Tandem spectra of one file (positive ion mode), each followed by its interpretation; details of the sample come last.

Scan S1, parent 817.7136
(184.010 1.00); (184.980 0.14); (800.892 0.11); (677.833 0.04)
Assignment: Ion formula probably C47H98N2O6P+. A better scan would help confirm this. It comes off at 3917 s.

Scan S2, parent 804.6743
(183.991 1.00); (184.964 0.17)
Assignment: Ion formula probably C46H93NO7P+. What was isolated is the M+2 isotope of that ion. It comes off at 3897 s.

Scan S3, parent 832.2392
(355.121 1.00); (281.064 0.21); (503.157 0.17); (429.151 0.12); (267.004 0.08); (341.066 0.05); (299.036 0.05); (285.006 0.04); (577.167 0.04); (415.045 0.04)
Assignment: Reads as siloxane background ion. A better scan would help confirm this. Confidence 0.93. It comes off at 3908 s.

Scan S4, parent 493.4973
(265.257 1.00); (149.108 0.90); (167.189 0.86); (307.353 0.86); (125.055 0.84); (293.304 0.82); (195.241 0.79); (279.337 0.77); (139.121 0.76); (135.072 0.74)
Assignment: Ion formula probably C33H65O2+. A better scan would help confirm this. Much of the strong signal is not assigned to this ion. It comes off at 3891 s.

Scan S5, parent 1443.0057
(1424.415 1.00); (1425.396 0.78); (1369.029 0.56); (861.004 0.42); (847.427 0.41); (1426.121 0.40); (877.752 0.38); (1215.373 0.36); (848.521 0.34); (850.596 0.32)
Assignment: Ion formula probably C79H146NO17P2+. Much of the strong signal is not assigned to this ion. It comes off at 3905 s.

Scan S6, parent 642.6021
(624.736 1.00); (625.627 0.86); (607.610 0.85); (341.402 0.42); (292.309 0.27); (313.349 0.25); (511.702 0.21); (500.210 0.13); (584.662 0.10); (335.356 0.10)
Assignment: Ion formula probably C39H80NO5+. It comes off at 3915 s.

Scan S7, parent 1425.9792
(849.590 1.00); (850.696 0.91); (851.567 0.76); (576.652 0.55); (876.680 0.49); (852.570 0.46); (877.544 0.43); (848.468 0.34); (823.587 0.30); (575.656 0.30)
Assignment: Ion formula probably C79H143O17P2+. Another ion of the same compound would help confirm this. Much of the strong signal is not assigned to this ion. It comes off at 3911 s.

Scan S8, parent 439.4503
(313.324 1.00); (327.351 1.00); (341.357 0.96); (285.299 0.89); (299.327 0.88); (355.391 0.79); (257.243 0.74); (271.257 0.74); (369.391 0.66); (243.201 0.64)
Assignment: Ion formula probably C29H59O2+. A better scan would help confirm this. Much of the strong signal is not assigned to this ion. It comes off at 3891 s.

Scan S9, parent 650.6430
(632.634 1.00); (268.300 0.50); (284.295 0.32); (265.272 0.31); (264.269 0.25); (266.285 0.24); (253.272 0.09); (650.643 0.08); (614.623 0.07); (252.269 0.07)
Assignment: Mass differences fit H2O to 632.634. Fragment formulas: 632.634 C42H82NO2+, 284.295 C18H38NO+, 268.300 C18H38N+. Tentatively the lipid Cer 42:1;O2 (C42H83NO3, [M+H]+). Confidence 0.64. It comes off at 3877 s.

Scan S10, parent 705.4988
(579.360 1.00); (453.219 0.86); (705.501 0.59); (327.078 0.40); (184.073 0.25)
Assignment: Ion formula probably C45H70O4P+. A better scan would help confirm this. Confidence 0.71. It comes off at 3899 s.
Chance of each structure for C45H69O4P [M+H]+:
  tris(4-nonylphenyl) phosphate, CCCCCCCCCc1ccc(OP(=O)(Oc2ccc(CCCCCCCCC)cc2)Oc2ccc(CCCCCCCCC)cc2)cc1 5%
  tris(2-nonylphenyl) phosphate, CCCCCCCCCc1ccccc1OP(=O)(Oc1ccccc1CCCCCCCCC)Oc1ccccc1CCCCCCCCC 5%
  not listed 90%

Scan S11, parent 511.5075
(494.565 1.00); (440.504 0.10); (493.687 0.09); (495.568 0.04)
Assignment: The ion is C33H67O3+. A better scan would help confirm this. Much of the strong signal is not assigned to this ion. It comes off at 3896 s.

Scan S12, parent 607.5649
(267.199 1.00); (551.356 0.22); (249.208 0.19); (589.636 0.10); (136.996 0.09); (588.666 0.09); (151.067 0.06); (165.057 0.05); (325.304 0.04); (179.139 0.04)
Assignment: The ion is C39H75O4+. A better scan would help confirm this. It comes off at 3912 s.

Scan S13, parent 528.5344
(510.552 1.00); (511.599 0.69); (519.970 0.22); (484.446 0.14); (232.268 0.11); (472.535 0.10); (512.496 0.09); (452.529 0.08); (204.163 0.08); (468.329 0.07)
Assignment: Ion formula probably C33H70NO3+. A better scan would help confirm this. Much of the strong signal is not assigned to this ion. It comes off at 3893 s.

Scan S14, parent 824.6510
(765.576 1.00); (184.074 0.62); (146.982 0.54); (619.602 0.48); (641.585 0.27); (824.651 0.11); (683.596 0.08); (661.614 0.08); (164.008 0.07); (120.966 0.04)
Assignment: Mass differences fit C3H9N to 765.576. Main product ions: 765.576 C43H83NaO7P+, 661.614 C43H81O4+, 164.008 C2H8NNaO4P+, 146.982 C2H5NaO4P+. Ion formula probably C46H92NNaO7P+. Class: Glycerophospholipids. Confidence 0.64. It comes off at 3886 s.

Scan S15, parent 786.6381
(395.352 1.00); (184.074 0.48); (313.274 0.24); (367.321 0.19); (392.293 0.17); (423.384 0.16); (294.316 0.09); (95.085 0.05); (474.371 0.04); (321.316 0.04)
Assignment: Assigned ions: 395.352 C25H47O3+, 313.274 C19H37O3+, 184.074 C5H15NO4P+. Tentatively the lipid PE O-40:2 (C45H88NO7P, [M+H]+). Confidence 0.55. It comes off at 3902 s.

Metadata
Organism: Homo sapiens
Acquired on: LTQ Orbitrap Velos
Preparation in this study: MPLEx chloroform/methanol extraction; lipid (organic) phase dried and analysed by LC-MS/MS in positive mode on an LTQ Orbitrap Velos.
Sample metadata: material: Calu-3 2B4 cells; method: lipidomics, positive mode; time: 12 hours; treatment: MERS-CoV delta35 mutant infection
Title: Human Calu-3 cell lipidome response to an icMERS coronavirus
